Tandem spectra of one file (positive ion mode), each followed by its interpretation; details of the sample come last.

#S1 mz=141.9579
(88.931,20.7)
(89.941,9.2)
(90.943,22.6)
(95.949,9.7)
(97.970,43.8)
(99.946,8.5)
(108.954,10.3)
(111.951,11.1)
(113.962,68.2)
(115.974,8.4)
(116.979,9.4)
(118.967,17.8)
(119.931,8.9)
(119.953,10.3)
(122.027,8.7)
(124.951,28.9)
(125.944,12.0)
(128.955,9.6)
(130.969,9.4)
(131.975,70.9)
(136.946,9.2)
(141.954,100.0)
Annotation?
Reads as inorganic or metal-containing ion. This scan alone may not settle the call. tR 10.0 min.

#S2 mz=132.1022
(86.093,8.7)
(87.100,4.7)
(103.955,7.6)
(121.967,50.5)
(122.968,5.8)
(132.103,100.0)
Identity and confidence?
Composition C6H14NO2+; not identified further. This scan alone may not settle the call. tR 9.9 min.

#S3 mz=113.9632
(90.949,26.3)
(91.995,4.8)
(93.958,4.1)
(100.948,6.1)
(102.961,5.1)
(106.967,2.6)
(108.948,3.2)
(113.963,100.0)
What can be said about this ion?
Probably not a sample metabolite as such: iron adduct ion, FeC2H4NO+. This scan alone may not settle the call. tR 10.0 min.

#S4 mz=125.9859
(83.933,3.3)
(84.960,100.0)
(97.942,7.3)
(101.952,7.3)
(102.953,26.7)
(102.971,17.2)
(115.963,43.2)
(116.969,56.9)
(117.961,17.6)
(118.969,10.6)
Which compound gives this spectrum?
Reads as inorganic or metal-containing ion. tR 10.0 min.

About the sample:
Organism or sample type: Staphylococcus epidermidis
MS platform: maXis
Preparation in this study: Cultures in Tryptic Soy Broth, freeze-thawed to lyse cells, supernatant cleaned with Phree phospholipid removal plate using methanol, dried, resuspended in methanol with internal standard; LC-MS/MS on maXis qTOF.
Run details: extract: methanol; setting: healthy human skin isolate; medium: Tryptic Soy Broth; material: bacterial culture supernatant extract
Dataset: Staphylococcus healthy skin isolates
